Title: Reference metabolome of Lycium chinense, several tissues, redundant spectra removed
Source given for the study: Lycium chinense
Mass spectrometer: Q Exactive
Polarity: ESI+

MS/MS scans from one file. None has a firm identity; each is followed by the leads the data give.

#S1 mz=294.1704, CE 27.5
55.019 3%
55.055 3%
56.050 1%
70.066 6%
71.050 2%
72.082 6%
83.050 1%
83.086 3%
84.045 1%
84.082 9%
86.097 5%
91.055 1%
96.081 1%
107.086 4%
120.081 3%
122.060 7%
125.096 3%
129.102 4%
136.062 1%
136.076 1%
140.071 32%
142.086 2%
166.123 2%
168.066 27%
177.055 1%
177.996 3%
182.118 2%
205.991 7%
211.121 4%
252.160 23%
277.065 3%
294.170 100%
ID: Ion formula probably C16H24NO4+.
Peak assignments: 55.019: C3H3O+ | 55.055: C4H7+ | 70.066: C4H8N+ | 71.050: C4H7O+ | 72.082: C4H10N+ | 83.086: C6H11+ | 84.045: C4H6NO+ | 84.082: C5H10N+ | 86.097: C5H12N+ | 91.055: C7H7+ | 107.086: C8H11+ | 120.081: C8H10N+ | 122.060: C7H8NO+ | 125.096: C8H13O+ | 136.062: C4H10NO4+ | 140.071: C7H10NO2+ | 142.086: C7H12NO2+ | 166.123: C10H16NO+ | 168.066: C8H10NO3+ | 182.118: C10H16NO2+ | 211.121: C11H17NO3+• | 252.160: C14H22NO3+ | 294.170: C16H24NO4+ (precursor)

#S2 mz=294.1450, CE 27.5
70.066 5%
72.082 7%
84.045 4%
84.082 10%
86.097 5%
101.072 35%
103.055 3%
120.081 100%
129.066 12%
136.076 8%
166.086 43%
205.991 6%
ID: [M+H]+ of C14H19N3O4; probably Ala-Gly-Phe, CC(N)C(=O)NCC(=O)NC(Cc1ccccc1)C(=O)O or a near isomer.
Ranked candidates for C14H19N3O4 [M+H]+: 0.74 Ala-Gly-Phe, CC(N)C(=O)NCC(=O)NC(Cc1ccccc1)C(=O)O | 0.26 something else
Peak assignments: 70.066: C4H8N+ | 72.082: C4H10N+ | 84.082: C5H10N+ | 86.097: C5H12N+ | 101.072: C4H9N2O+ | 120.081: C8H10N+ | 129.066: C5H9N2O2+ | 136.076: C8H10NO+ | 166.086: C9H12NO2+

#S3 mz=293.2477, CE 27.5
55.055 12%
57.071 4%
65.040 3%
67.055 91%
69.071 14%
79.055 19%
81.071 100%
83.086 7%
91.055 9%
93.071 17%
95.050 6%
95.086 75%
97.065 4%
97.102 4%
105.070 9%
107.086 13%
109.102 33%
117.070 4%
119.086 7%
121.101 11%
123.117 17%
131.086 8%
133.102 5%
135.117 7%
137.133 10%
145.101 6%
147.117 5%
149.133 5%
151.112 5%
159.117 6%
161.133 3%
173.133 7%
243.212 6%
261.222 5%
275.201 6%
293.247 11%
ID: A weak lead: FA 18:3 methyl ester, C19H32O2, [M+H]+.
Peak assignments: 55.055: C4H7+ | 67.055: C5H7+ | 69.071: C5H9+ | 79.055: C6H7+ | 81.071: C6H9+ | 83.086: C6H11+ | 91.055: C7H7+ | 93.071: C7H9+ | 95.050: C6H7O+ | 95.086: C7H11+ | 97.065: C6H9O+ | 97.102: C7H13+ | 105.070: C8H9+ | 107.086: C8H11+ | 109.102: C8H13+ | 119.086: C9H11+ | 121.101: C9H13+ | 123.117: C9H15+ | 131.086: C10H11+ | 133.102: C10H13+ | 135.117: C10H15+ | 137.133: C10H17+ | 145.101: C11H13+ | 147.117: C11H15+ | 149.133: C11H17+ | 151.112: C10H15O+ | 159.117: C12H15+ | 243.212: C18H27+ | 261.222: C18H29O+ | 293.247: C19H33O2+ (precursor)

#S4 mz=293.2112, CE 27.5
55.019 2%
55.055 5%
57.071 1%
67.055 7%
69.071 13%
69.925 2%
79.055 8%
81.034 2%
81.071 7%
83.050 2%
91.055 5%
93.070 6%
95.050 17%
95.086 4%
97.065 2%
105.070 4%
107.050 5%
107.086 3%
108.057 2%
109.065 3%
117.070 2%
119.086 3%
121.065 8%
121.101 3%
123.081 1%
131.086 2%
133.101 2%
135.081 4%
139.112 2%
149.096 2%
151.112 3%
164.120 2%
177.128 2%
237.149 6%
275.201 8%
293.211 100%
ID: Likely formula C18H28O3 ([M+H]+, ion C18H29O3+).
Ranked candidates for C18H28O3 [M+H]+: 0.07 FA 18:4+1O, CCC=CCC1C(=O)C=CC1CCCCCCCC(=O)O | 0.05 8-[5-[(E)-hex-1-enyl]furan-2-yl]octanoic acid, CCCCC=Cc1ccc(CCCCCCCC(=O)O)o1 | 0.88 something else
Peak assignments: 55.019: C3H3O+ | 55.055: C4H7+ | 57.071: C4H9+ | 67.055: C5H7+ | 69.071: C5H9+ | 79.055: C6H7+ | 81.034: C5H5O+ | 81.071: C6H9+ | 83.050: C5H7O+ | 91.055: C7H7+ | 93.070: C7H9+ | 95.050: C6H7O+ | 95.086: C7H11+ | 97.065: C6H9O+ | 105.070: C8H9+ | 107.050: C7H7O+ | 107.086: C8H11+ | 108.057: C7H8O+• | 109.065: C7H9O+ | 117.070: C9H9+ | 119.086: C9H11+ | 121.065: C8H9O+ | 121.101: C9H13+ | 123.081: C8H11O+ | 131.086: C10H11+ | 133.101: C10H13+ | 135.081: C9H11O+ | 139.112: C9H15O+ | 149.096: C10H13O+ | 151.112: C10H15O+ | 164.120: C11H16O+• | 177.128: C12H17O+ | 237.149: C14H21O3+ | 275.201: C18H27O2+ | 293.211: C18H29O3+ (precursor)

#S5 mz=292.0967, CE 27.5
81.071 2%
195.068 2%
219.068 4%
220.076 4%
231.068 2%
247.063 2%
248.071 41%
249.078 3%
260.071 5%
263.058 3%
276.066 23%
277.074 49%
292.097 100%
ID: [M+H]+ of C18H13NO3; a weak lead is Lysicamine, COc1cc2ccnc3c2c(c1OC)-c1ccccc1C3=O or something close to it.
Ranked candidates for C18H13NO3 [M+H]+: 0.29 Lysicamine, COc1cc2ccnc3c2c(c1OC)-c1ccccc1C3=O | 0.07 Pareitropone, COc1cc2ccnc3c2c(c1OC)-c1ccc(=O)ccc1-3 | 0.05 COc1cc2ccnc3c2c(c1OC)-c1cccc(=O)cc1-3 | 0.05 COc1cc2ccnc3c2c(c1OC)C(=O)c1ccccc1-3 | 0.54 something else
Peak assignments: 220.076: C15H10NO+ | 248.071: C16H10NO2+ | 260.071: C17H10NO2+ | 276.066: C17H10NO3+ | 277.074: C17H11NO3+• | 292.097: C18H14NO3+ (precursor)

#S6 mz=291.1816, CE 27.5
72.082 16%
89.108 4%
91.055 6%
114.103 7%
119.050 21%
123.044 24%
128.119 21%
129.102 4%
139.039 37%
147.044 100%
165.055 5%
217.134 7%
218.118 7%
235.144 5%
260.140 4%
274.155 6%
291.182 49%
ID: Likely formula C15H22N4O2 ([M+H]+, ion C15H23N4O2+).
Ranked candidates for C15H22N4O2 [M+H]+: 0.19 CNC(=N)NCCCCNC(=O)C=Cc1ccc(O)cc1 (in silico) | 0.81 something else
Peak assignments: 72.082: C4H10N+ | 91.055: C7H7+ | 114.103: C5H12N3+ | 119.050: C8H7O+ | 123.044: C7H7O2+ | 128.119: C6H14N3+ | 129.102: C6H13N2O+ | 147.044: C9H7O2+ | 217.134: C13H17N2O+ | 218.118: C13H16NO2+ | 235.144: C13H19N2O2+ | 274.155: C15H20N3O2+ | 291.182: C15H23N4O2+ (precursor)

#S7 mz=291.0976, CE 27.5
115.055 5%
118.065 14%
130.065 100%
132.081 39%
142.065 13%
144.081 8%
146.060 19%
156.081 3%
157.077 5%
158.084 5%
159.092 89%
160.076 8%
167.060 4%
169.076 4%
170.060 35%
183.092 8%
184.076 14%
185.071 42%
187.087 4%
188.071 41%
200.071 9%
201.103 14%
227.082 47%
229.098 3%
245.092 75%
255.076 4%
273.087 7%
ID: Tentatively Malonyltryptophan, O=C(O)CC(=O)NC(Cc1c[nH]c2ccccc12)C(=O)O (C14H14N2O5, [M+H]+).
Ranked candidates for C14H14N2O5 [M+H]+: 0.68 Malonyltryptophan, O=C(O)CC(=O)NC(Cc1c[nH]c2ccccc12)C(=O)O | 0.32 something else
Peak assignments: 115.055: C9H7+ | 118.065: C8H8N+ | 130.065: C9H8N+ | 132.081: C9H10N+ | 142.065: C10H8N+ | 144.081: C10H10N+ | 146.060: C9H8NO+ | 157.077: C10H9N2+ | 159.092: C10H11N2+ | 160.076: C10H10NO+ | 167.060: C11H7N2+ | 169.076: C11H9N2+ | 170.060: C11H8NO+ | 183.092: C12H11N2+ | 184.076: C12H10NO+ | 185.071: C11H9N2O+ | 187.087: C11H11N2O+ | 188.071: C11H10NO2+ | 200.071: C12H10NO2+ | 201.103: C12H13N2O+ | 227.082: C13H11N2O2+ | 245.092: C13H13N2O3+ | 255.076: C14H11N2O3+ | 273.087: C14H13N2O4+

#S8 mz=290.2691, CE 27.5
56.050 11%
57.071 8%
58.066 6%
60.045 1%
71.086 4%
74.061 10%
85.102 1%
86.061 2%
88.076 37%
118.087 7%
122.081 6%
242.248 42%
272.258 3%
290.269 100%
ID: Likely formula C16H35NO3 ([M+H]+, ion C16H36NO3+). Likely class: Organonitrogen compounds.
Ranked candidates for C16H35NO3 [M+H]+: 0.49 N,N-bis(2-hydroxyethyl)dodecan-1-amine oxide, CCCCCCCCCCCC[N+]([O-])(CCO)CCO | 0.51 something else
Peak assignments: 56.050: C3H6N+ | 57.071: C4H9+ | 58.066: C3H8N+ | 71.086: C5H11+ | 74.061: C3H8NO+ | 88.076: C4H10NO+ | 118.087: C5H12NO2+ | 122.081: C4H12NO3+ | 242.248: C15H32NO+ | 272.258: C16H34NO2+ | 290.269: C16H36NO3+ (precursor)

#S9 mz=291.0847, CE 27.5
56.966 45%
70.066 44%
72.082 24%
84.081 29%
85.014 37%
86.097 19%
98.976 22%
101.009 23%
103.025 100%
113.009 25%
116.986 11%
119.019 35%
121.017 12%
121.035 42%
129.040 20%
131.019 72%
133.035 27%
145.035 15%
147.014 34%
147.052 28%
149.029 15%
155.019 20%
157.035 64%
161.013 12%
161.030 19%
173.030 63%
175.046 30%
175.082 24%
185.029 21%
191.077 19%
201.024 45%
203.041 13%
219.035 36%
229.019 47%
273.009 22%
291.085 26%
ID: By mass alone: 86.097 C5H12N+, 84.081 C5H10N+. Often a marker: 86.097 (leucine or isoleucine immonium), 84.081 (lysine or pipecolate immonium); isomers are possible. No formula scored well. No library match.

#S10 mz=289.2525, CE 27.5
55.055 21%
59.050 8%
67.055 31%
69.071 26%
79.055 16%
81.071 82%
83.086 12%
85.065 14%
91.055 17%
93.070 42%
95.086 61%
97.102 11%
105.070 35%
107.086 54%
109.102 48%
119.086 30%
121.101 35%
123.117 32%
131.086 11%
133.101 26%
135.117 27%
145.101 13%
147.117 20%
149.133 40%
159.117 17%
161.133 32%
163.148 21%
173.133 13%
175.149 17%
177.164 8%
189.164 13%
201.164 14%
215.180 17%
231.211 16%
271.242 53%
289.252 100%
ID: Likely formula C20H34O2 ([M+H-H2O]+, ion C20H33O+).
Peak assignments: 55.055: C4H7+ | 59.050: C3H7O+ | 67.055: C5H7+ | 69.071: C5H9+ | 79.055: C6H7+ | 81.071: C6H9+ | 83.086: C6H11+ | 85.065: C5H9O+ | 91.055: C7H7+ | 93.070: C7H9+ | 95.086: C7H11+ | 97.102: C7H13+ | 105.070: C8H9+ | 107.086: C8H11+ | 109.102: C8H13+ | 119.086: C9H11+ | 121.101: C9H13+ | 123.117: C9H15+ | 131.086: C10H11+ | 133.101: C10H13+ | 135.117: C10H15+ | 145.101: C11H13+ | 147.117: C11H15+ | 149.133: C11H17+ | 159.117: C12H15+ | 161.133: C12H17+ | 163.148: C12H19+ | 173.133: C13H17+ | 175.149: C13H19+ | 177.164: C13H21+ | 189.164: C14H21+ | 201.164: C15H21+ | 215.180: C16H23+ | 231.211: C17H27+ | 271.242: C20H31+ | 289.252: C20H33O+ (precursor)

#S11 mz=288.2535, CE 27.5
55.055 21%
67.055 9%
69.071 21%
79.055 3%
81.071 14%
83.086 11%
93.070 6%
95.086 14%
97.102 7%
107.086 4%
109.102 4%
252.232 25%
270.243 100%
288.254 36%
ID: A weak lead: SPB 16:1;O3, C16H33NO3, [M+H]+.
Peak assignments: 55.055: C4H7+ | 67.055: C5H7+ | 69.071: C5H9+ | 81.071: C6H9+ | 83.086: C6H11+ | 93.070: C7H9+ | 95.086: C7H11+ | 97.102: C7H13+ | 109.102: C8H13+ | 252.232: C16H30NO+ | 270.243: C16H32NO2+ | 288.254: C16H34NO3+ (precursor)

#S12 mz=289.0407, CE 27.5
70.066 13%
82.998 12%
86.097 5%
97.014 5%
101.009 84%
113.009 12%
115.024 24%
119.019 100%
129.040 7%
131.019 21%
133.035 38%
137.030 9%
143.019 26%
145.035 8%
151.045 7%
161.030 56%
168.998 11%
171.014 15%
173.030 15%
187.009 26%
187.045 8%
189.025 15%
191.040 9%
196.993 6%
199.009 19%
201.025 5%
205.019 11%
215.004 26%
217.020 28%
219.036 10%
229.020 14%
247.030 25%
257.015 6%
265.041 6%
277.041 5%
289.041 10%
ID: Neutral losses: C2H2O to 247.030, C2H4O2 to 229.020, C6H8O6 to 113.009. By mass alone: 86.097 C5H12N+. No formula scored well. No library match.

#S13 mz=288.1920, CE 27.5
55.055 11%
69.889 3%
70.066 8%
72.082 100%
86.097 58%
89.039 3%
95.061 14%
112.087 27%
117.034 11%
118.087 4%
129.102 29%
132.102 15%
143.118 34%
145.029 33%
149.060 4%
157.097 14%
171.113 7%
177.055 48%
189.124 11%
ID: By mass alone: 171.113 C8H15N2O2+, 157.097 C7H13N2O2+, 143.118 C7H15N2O+, 132.102 C6H14NO2+, 129.102 C6H13N2O+, 112.087 C5H10N3+, 95.061 C5H7N2+, 86.097 C5H12N+. Often a marker: 86.097 (leucine or isoleucine immonium); isomers are possible. No formula scored well. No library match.

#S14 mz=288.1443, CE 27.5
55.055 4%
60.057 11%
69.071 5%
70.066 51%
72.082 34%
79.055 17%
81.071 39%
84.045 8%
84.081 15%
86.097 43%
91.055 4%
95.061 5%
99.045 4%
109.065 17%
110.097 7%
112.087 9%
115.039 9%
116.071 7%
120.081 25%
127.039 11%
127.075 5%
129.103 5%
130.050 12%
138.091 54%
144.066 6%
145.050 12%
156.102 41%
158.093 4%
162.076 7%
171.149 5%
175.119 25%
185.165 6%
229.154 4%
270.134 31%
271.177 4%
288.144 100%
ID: Likely formula C13H21NO6 ([M+H]+, ion C13H22NO6+).
Peak assignments: 55.055: C4H7+ | 69.071: C5H9+ | 70.066: C4H8N+ | 72.082: C4H10N+ | 79.055: C6H7+ | 81.071: C6H9+ | 84.045: C4H6NO+ | 84.081: C5H10N+ | 86.097: C5H12N+ | 91.055: C7H7+ | 99.045: C5H7O2+ | 109.065: C7H9O+ | 110.097: C7H12N+ | 115.039: C5H7O3+ | 116.071: C5H10NO2+ | 120.081: C8H10N+ | 127.039: C6H7O3+ | 127.075: C7H11O2+ | 130.050: C5H8NO3+ | 138.091: C8H12NO+ | 144.066: C6H10NO3+ | 145.050: C6H9O4+ | 156.102: C8H14NO2+ | 162.076: C6H12NO4+ | 270.134: C13H20NO5+ | 288.144: C13H22NO6+ (precursor)

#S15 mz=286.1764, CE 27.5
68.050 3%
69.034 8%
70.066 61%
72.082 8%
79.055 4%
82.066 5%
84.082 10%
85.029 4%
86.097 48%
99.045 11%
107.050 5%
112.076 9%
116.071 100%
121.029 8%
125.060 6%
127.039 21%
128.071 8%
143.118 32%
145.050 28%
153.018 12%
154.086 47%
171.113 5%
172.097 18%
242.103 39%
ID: Ion formula probably C13H24N3O4+. Likely class: Carboxylic acids and derivatives.
Ranked candidates for C13H23N3O4 [M+H]+: 0.20 CC(C)CC(N)C(=O)NCC(=O)N1CCCC1C(=O)O | 0.09 Ile-Gly-Pro, CCC(C)C(N)C(=O)NCC(=O)N1CCCC1C(=O)O | 0.08 Gly-Leu-Pro, CC(C)CC(NC(=O)CN)C(=O)N1CCCC1C(=O)O | 0.06 Gly-Ile-Pro, CCC(C)C(NC(=O)CN)C(=O)N1CCCC1C(=O)O | 0.57 something else
Peak assignments: 69.034: C4H5O+ | 70.066: C4H8N+ | 72.082: C4H10N+ | 79.055: C6H7+ | 82.066: C5H8N+ | 84.082: C5H10N+ | 85.029: C4H5O2+ | 86.097: C5H12N+ | 99.045: C5H7O2+ | 107.050: C7H7O+ | 112.076: C6H10NO+ | 116.071: C5H10NO2+ | 121.029: C7H5O2+ | 125.060: C7H9O2+ | 127.039: C6H7O3+ | 128.071: C6H10NO2+ | 143.118: C7H15N2O+ | 145.050: C6H9O4+ | 153.018: C7H5O4+ | 154.086: C8H12NO2+ | 171.113: C8H15N2O2+ | 172.097: C8H14NO3+

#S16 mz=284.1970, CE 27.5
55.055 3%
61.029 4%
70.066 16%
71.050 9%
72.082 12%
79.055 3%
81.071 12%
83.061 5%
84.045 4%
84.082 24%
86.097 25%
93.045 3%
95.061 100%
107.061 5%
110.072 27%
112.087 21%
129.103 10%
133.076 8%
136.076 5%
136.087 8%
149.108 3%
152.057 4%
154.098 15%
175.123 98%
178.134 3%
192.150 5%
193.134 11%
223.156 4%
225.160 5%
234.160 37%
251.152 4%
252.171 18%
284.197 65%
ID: Likely formula C14H25N3O3 ([M+H]+, ion C14H26N3O3+).
Peak assignments: 61.029: C2H5O2+ | 70.066: C4H8N+ | 71.050: C4H7O+ | 72.082: C4H10N+ | 81.071: C6H9+ | 83.061: C4H7N2+ | 84.045: C4H6NO+ | 84.082: C5H10N+ | 86.097: C5H12N+ | 95.061: C5H7N2+ | 107.061: C6H7N2+ | 110.072: C5H8N3+ | 112.087: C5H10N3+ | 129.103: C6H13N2O+ | 133.076: C8H9N2+ | 136.076: C8H10NO+ | 136.087: C7H10N3+ | 154.098: C7H12N3O+ | 175.123: C11H15N2+ | 192.150: C11H18N3+ | 193.134: C11H17N2O+ | 225.160: C12H21N2O2+ | 234.160: C13H20N3O+ | 252.171: C13H22N3O2+ | 284.197: C14H26N3O3+ (precursor)
